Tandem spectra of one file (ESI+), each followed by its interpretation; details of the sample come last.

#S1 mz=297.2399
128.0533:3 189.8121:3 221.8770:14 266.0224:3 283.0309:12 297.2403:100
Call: Likely siloxane background ion. A better scan would help confirm this. It comes off at 357 s.

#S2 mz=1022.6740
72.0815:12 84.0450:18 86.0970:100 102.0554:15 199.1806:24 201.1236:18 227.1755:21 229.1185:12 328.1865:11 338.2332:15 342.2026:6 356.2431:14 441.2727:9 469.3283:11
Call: C52H92N7O13+; most likely C52H91N7O13 as [M+H]+. No structure assigned. It comes off at 371 s.
Assigned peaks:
72.0815 C4H10N+
84.0450 C4H6NO+
86.0970 C5H12N+
102.0554 C4H8NO2+
199.1806 C11H23N2O+
201.1236 C9H17N2O3+
227.1755 C12H23N2O2+
229.1185 C10H17N2O4+
328.1865 C15H26N3O5+
338.2332 C19H32NO4+
342.2026 C16H28N3O5+
356.2431 C19H34NO5+
441.2727 C21H37N4O6+
Ranked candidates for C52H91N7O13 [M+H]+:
Surfactin B, CC(C)CCCCCCCCC1CC(=O)NC(CCC(=O)O)C(=O)NC(CC(C)C)C(=O)NC(CC(C)C)C(=O)NC(C(C)C)C(=O)NC(CC(=O)O)C(=O)NC(CC(C)C)C(=O)NC(CC(C)C)C(=O)O1: 30%
CCC(C)CCCCCCCC1CC(=O)NC(CCC(=O)O)C(=O)NC(CC(C)C)C(=O)NC(CC(C)C)C(=O)NC(C(C)C)C(=O)NC(CC(=O)O)C(=O)NC(CC(C)C)C(=O)NC(CC(C)C)C(=O)O1: 17%
CCC(C)C1NC(=O)C(CC(C)C)NC(=O)C(CC(=O)O)NC(=O)C(C(C)C)NC(=O)C(CC(C)C)NC(=O)C(CC(C)C)NC(=O)C(CCC(=O)O)NC(=O)CC(CCCCCCCCC(C)C)OC1=O: 16%
Surfactin, CCCCCCCCCCCC1CC(=O)NC(CCC(=O)O)C(=O)NC(CC(C)C)C(=O)NC(CC(C)C)C(=O)NC(C(C)C)C(=O)NC(CC(=O)O)C(=O)NC(CC(C)C)C(=O)NC(CC(C)C)C(=O)O1: 9%
none of these: 28%

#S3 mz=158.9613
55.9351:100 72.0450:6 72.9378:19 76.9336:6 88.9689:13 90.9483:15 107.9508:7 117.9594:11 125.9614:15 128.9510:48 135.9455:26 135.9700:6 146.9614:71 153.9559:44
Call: Likely inorganic or metal-containing ion. It comes off at 326 s.

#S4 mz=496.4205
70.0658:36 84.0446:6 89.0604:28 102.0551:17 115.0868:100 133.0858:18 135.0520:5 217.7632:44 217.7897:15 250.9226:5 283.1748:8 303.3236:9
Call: The ion is C26H58NO7+. A better scan would help confirm this. Some main peaks are unassigned, so the spectrum may be mixed. It comes off at 352 s.

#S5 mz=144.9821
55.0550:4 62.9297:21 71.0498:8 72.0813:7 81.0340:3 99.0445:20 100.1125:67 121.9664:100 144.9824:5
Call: Likely inorganic or metal-containing ion. A better scan would help confirm this. It comes off at 356 s.

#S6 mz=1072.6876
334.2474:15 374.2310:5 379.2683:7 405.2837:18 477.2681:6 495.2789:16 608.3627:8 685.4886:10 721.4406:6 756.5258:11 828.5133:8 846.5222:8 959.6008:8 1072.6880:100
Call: [M+Na]+ of C54H95N7O13; a weak lead is CC(C)CCCCCCCCCCC1CC(O)=NC(CCC(=O)O)C(O)=NC(CC(C)C)C(O)=NC(CC(C)C)C(O)=NC(CC(C)C)C(O)=NC(CC(=O)O)C(O)=NC(CC(C)C)C(O)=NC(C(C)C)C(=O)O1 or something close to it. It comes off at 378 s.
Assigned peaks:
334.2474 C17H33N3NaO2+
959.6008 C51H83N4O13+
1072.6880 precursor

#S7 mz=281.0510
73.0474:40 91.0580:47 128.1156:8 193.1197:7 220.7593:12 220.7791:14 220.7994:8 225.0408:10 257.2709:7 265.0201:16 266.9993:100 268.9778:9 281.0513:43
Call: Likely siloxane background ion. It comes off at 338 s.

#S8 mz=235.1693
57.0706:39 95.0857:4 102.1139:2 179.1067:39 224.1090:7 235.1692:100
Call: [M+H]+ of C15H22O2, probably 3,5-Ditert-butyl-4-hydroxybenzaldehyde, CC(C)(C)c1cc(C=O)cc(C(C)(C)C)c1O. It comes off at 340 s.
Assigned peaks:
57.0706 C4H9+ from *C(C)(C)C
95.0857 C7H11+
179.1067 C11H15O2+ from *c1cc(C=O)cc(C(C)(C)C)c1O
235.1692 precursor
Ranked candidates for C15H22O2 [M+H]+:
3,5-Ditert-butyl-4-hydroxybenzaldehyde, CC(C)(C)c1cc(C=O)cc(C(C)(C)C)c1O: 87%
3,5-Di-tert-butylsalicylaldehyde, CC(C)(C)c1cc(C=O)c(O)c(C(C)(C)C)c1: 6%
none of these: 7%

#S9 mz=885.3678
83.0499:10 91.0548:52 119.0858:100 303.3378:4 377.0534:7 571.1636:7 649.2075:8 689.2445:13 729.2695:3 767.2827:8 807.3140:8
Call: Low-mass fragments fit 119.0858 C9H11+, 91.0548 C7H7+, 83.0499 C5H7O+. It comes off at 386 s.

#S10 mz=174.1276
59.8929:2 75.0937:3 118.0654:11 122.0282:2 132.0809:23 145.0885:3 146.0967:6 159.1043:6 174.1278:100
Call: [M+H]+ of C12H15N, probably 2,2,4-Trimethyl-1,2-dihydroquinoline, CC1=CC(C)(C)Nc2ccccc21. It comes off at 375 s.
Assigned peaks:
118.0654 C8H8N+ (C4H8 lost)
132.0809 C9H10N+ (C3H6 lost)
145.0885 C10H11N+•
146.0967 C10H12N+ (C2H4 lost)
159.1043 C11H13N+•
174.1278 precursor
Ranked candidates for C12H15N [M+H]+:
2,2,4-Trimethyl-1,2-dihydroquinoline, CC1=CC(C)(C)Nc2ccccc21: 83%
none of these: 17%

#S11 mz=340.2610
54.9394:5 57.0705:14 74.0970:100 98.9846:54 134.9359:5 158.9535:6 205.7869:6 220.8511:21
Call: Low-mass fragments fit 74.0970 C4H12N+, 57.0705 C4H9+. It comes off at 334 s.

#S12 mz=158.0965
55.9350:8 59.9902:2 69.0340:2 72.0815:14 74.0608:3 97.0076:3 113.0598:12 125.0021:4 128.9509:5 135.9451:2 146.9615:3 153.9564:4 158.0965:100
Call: No annotation. It comes off at 337 s.

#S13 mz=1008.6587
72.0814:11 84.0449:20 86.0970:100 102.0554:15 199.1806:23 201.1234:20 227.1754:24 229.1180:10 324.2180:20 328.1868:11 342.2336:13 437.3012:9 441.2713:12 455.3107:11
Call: C51H90N7O13+; most likely C51H89N7O13 as [M+H]+. No structure assigned. It comes off at 366 s.
Assigned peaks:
72.0814 C4H10N+
84.0449 C4H6NO+
86.0970 C5H12N+
102.0554 C4H8NO2+
199.1806 C11H23N2O+
201.1234 C9H17N2O3+
227.1754 C12H23N2O2+
229.1180 C10H17N2O4+
328.1868 C15H26N3O5+
342.2336 C26H30+•
437.3012 C24H41N2O5+
Ranked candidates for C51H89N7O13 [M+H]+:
CC(C)CCCCCCCCC1CC(=O)NC(CCC(=O)O)C(=O)NC(CC(C)C)C(=O)NC(CC(C)C)C(=O)NC(C(C)C)C(=O)NC(CC(=O)O)C(=O)NC(CC(C)C)C(=O)NC(C(C)C)C(=O)O1: 27%
CCCCCCCCCCCC1CC(=O)NC(CCC(=O)O)C(=O)NC(CC(C)C)C(=O)NC(CC(C)C)C(=O)NC(C(C)C)C(=O)NC(CC(=O)O)C(=O)NC(CC(C)C)C(=O)NC(C(C)C)C(=O)O1 (in silico): 5%
CCC(C)CCCCCCCC1CC(=O)NC(CCC(=O)O)C(=O)NC(CC(C)C)C(=O)NC(CC(C)C)C(=O)NC(C(C)C)C(=O)NC(CC(=O)O)C(=O)NC(CC(C)C)C(=O)NC(C(C)C)C(=O)O1: 4%
none of these: 64%

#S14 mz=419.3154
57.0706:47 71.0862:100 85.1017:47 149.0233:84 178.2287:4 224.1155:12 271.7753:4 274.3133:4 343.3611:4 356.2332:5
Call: C26H43O4+; most likely C26H42O4 as [M+H]+. No structure assigned. It comes off at 346 s.
Assigned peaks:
57.0706 C4H9+
71.0862 C5H11+
85.1017 C6H13+
149.0233 C8H5O3+
Ranked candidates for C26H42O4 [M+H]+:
Diisononyl phthalate, CC(C)CCCCCCOC(=O)c1ccccc1C(=O)OCCCCCCC(C)C: 30%
Bis(3,5,5-trimethylhexyl) phthalate, CC(CCOC(=O)c1ccccc1C(=O)OCCC(C)CC(C)(C)C)CC(C)(C)C: 5%
bis(2,4-dimethylheptyl) benzene-1,2-dicarboxylate, CCCC(C)CC(C)COC(=O)c1ccccc1C(=O)OCC(C)CC(C)CCC: 3%
none of these: 62%

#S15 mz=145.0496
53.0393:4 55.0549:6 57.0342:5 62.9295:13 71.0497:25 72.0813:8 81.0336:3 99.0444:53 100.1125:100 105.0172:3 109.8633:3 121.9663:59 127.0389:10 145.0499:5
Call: The ion is C6H9O4+. Possibly formed in the source. Some main peaks are unassigned, so the spectrum may be mixed. It comes off at 326 s.

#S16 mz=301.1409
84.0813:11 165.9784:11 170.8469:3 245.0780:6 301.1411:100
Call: Ion formula probably C14H17N6O2+. It comes off at 351 s.
Assigned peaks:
84.0813 C5H10N+
245.0780 C10H9N6O2+ (C4H8 lost)
301.1411 precursor

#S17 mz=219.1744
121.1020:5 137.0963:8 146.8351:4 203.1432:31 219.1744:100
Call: C15H23O+; most likely C15H22O as [M+H]+. No structure assigned. It comes off at 337 s.
Assigned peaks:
121.1020 C9H13+ (C6H10O lost)
137.0963 C9H13O+ (C6H10 lost)
203.1432 C14H19O+ (CH4 lost)
219.1744 precursor
Ranked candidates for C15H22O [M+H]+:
C=C(C)C1(CCC=C=O)CCC(C)=CC1C: 11%
3,11-dimethyl-7-methylidenedodeca-1,3,10-trien-6-one, C=CC(C)=CCC(=O)C(=C)CCC=C(C)C: 4%
none of these: 85%

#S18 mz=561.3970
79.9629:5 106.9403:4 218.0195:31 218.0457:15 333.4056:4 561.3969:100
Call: The ion is C28H58NaO9+. This ion alone may not settle the call. It comes off at 352 s.

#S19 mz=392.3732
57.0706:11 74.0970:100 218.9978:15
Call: Ion formula probably C22H50NO4+. A better scan would help confirm this. It comes off at 357 s.
Assigned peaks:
57.0706 C4H9+
74.0970 C4H12N+

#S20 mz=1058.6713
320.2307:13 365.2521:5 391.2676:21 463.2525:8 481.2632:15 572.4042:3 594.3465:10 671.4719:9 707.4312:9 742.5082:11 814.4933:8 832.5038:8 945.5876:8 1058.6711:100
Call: C53H93N7NaO13+; most likely C53H93N7O13 as [M+Na]+. No structure assigned. It comes off at 374 s.
Assigned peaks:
945.5876 C47H82N6NaO12+
1058.6711 precursor
Ranked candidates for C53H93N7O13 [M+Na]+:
Surfactin C, CC(C)CCCCCCCCCC1CC(O)=NC(CCC(=O)O)C(O)=NC(CC(C)C)C(O)=NC(CC(C)C)C(O)=NC(C(C)C)C(O)=NC(CC(=O)O)C(O)=NC(CC(C)C)C(O)=NC(CC(C)C)C(=O)O1: 30%
CC(C)CCCCCCCCCCC1OC(=O)C(CC(C)C)NC(=O)C(CC(C)C)NC(=O)C(CC(=O)O)NC(=O)C(C(C)C)NC(=O)C(CC(C)C)NC(=O)C(CC(C)C)NC(=O)C(CCC(=O)O)NC1=O: 10%
CCCCCCCCCCCCC1CC(=O)NC(CCC(=O)O)C(=O)NC(CC(C)C)C(=O)NC(CC(C)C)C(=O)NC(C(C)C)C(=O)NC(CC(=O)O)C(=O)NC(CC(C)C)C(=O)NC(CC(C)C)C(=O)O1: 10%
CCC(C)CCCCCCCCC1CC(O)=NC(CCC(=O)O)C(O)=NC(CC(C)C)C(O)=NC(CC(C)C)C(O)=NC(C(C)C)C(O)=NC(CC(=O)O)C(O)=NC(CC(C)C)C(O)=NC(CC(C)C)C(=O)O1: 6%
CCC(C)CCCCCCCCC1CC(=O)NC(CCC(=O)O)C(=O)NC(CC(C)C)C(=O)NC(CC(C)C)C(=O)NC(C(C)C)C(=O)NC(CC(=O)O)C(=O)NC(CC(C)C)C(=O)NC(C(C)CC)C(=O)O1: 6%
none of these: 38%

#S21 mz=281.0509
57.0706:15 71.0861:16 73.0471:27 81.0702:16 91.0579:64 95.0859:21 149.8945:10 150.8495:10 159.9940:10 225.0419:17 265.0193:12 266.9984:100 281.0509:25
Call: Likely siloxane background ion. It comes off at 359 s.

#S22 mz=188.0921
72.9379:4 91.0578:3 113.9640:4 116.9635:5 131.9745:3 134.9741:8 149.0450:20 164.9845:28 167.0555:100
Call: Likely siloxane background ion. It comes off at 367 s.

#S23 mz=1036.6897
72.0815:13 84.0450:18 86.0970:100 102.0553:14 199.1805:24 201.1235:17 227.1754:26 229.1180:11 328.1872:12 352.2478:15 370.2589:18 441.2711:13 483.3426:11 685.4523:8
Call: C53H94N7O13+; most likely C53H93N7O13 as [M+H]+. No structure assigned. It comes off at 380 s.
Assigned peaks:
72.0815 C4H10N+
84.0450 C4H6NO+
86.0970 C5H12N+
102.0553 C4H8NO2+
199.1805 C11H23N2O+
201.1235 C9H17N2O3+
227.1754 C12H23N2O2+
229.1180 C10H17N2O4+
328.1872 C15H26N3O5+
370.2589 C20H36NO5+
Ranked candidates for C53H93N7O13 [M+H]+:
Surfactin C, CC(C)CCCCCCCCCC1CC(O)=NC(CCC(=O)O)C(O)=NC(CC(C)C)C(O)=NC(CC(C)C)C(O)=NC(C(C)C)C(O)=NC(CC(=O)O)C(O)=NC(CC(C)C)C(O)=NC(CC(C)C)C(=O)O1: 30%
CCCCCCCCCCCCC1CC(=O)NC(CCC(=O)O)C(=O)NC(CC(C)C)C(=O)NC(CC(C)C)C(=O)NC(C(C)C)C(=O)NC(CC(=O)O)C(=O)NC(CC(C)C)C(=O)NC(CC(C)C)C(=O)O1: 15%
CC(C)CCCCCCCCCCC1OC(=O)C(CC(C)C)NC(=O)C(CC(C)C)NC(=O)C(CC(=O)O)NC(=O)C(C(C)C)NC(=O)C(CC(C)C)NC(=O)C(CC(C)C)NC(=O)C(CCC(=O)O)NC1=O: 7%
CCC(C)CCCCCCCCC1CC(O)=NC(CCC(=O)O)C(O)=NC(CC(C)C)C(O)=NC(CC(C)C)C(O)=NC(C(C)C)C(O)=NC(CC(=O)O)C(O)=NC(CC(C)C)C(O)=NC(CC(C)C)C(=O)O1: 6%
CCC(C)CCCCCCCCC1CC(=O)NC(CCC(=O)O)C(=O)NC(CC(C)C)C(=O)NC(CC(C)C)C(=O)NC(C(C)C)C(=O)NC(CC(=O)O)C(=O)NC(CC(C)C)C(=O)NC(C(C)CC)C(=O)O1: 5%
none of these: 37%

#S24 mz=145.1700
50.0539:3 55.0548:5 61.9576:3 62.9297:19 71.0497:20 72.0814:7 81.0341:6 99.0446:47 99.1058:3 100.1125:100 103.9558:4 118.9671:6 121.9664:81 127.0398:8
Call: Ion formula probably C8H21N2+. Some main peaks are unassigned, so the spectrum may be mixed. It comes off at 342 s.

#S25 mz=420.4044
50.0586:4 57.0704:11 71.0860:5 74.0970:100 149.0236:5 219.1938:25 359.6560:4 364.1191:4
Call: Low-mass fragments fit 74.0970 C4H12N+, 71.0860 C5H11+, 57.0704 C4H9+. It comes off at 369 s.

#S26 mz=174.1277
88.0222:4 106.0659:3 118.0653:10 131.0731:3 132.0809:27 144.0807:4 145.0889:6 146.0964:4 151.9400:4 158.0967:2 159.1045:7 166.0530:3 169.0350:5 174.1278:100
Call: [M+H]+ of C12H15N; best candidate, uncertain: 2,2,4-Trimethyl-1,2-dihydroquinoline, CC1=CC(C)(C)Nc2ccccc21. It comes off at 326 s.
Assigned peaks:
106.0659 C7H8N+ (C5H8 lost)
118.0653 C8H8N+ (C4H8 lost)
131.0731 C9H9N+•
132.0809 C9H10N+ (C3H6 lost)
144.0807 C10H10N+ (C2H6 lost)
145.0889 C10H11N+•
146.0964 C10H12N+ (C2H4 lost)
158.0967 C11H12N+ (CH4 lost)
159.1045 C11H13N+•
174.1278 precursor
Ranked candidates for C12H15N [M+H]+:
2,2,4-Trimethyl-1,2-dihydroquinoline, CC1=CC(C)(C)Nc2ccccc21: 64%
none of these: 36%

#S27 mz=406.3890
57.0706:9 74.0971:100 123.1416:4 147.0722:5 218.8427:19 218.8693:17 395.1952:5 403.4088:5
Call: Ion formula probably C23H52NO4+. A better scan would help confirm this. It comes off at 363 s.
Assigned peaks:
57.0706 C4H9+
74.0971 C4H12N+

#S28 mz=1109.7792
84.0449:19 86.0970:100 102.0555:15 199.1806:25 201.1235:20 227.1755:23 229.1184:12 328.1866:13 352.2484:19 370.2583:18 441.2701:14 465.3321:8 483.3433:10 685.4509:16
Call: C57H105N8O13+; most likely C57H101N7O13 as [M+NH4]+. No structure assigned. Class: Peptidomimetics. It comes off at 375 s.
Assigned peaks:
84.0449 C4H6NO+
86.0970 C5H12N+
102.0555 C4H8NO2+
199.1806 C11H23N2O+
201.1235 C9H17N2O3+
227.1755 C12H23N2O2+
229.1184 C10H17N2O4+
328.1866 C15H26N3O5+
352.2484 C20H34NO4+
483.3433 C26H47N2O6+

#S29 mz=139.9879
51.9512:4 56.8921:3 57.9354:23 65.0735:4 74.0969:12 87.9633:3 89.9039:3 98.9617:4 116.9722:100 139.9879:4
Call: Likely inorganic or metal-containing ion. A better scan would help confirm this. It comes off at 356 s.

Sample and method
Organisms in the study include: Botrytis cinerea, Bacillus subtilis
Instrument: Q Exactive HF
Study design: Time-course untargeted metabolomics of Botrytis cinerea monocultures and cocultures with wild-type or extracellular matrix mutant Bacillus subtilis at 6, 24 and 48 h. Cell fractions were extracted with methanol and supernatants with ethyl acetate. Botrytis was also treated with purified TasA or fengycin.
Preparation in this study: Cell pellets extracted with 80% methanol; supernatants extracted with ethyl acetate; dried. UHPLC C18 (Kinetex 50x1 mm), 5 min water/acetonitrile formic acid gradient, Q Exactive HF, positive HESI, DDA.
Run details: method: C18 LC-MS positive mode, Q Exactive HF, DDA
Study: Botrytis-Bacillus - Interaction
MassIVE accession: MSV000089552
